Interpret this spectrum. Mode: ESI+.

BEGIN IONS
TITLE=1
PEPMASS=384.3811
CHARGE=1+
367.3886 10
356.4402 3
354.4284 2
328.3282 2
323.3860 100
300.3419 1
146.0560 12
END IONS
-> Ion formula probably C24H50NO2+. A better scan would help confirm this. Much of the strong signal is not assigned to this ion. Retention 38.8 min.

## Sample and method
Sample origin: Homo sapiens
Mass spectrometer: LTQ Orbitrap Velos
Study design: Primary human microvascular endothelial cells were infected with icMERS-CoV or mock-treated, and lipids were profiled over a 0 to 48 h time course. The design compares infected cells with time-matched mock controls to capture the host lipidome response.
Time: 24 h
Method: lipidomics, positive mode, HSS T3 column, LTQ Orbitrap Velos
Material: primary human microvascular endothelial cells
Extract: MPLEx chloroform phase (lipids)
Treatment: icMERS-CoV infection
Dataset: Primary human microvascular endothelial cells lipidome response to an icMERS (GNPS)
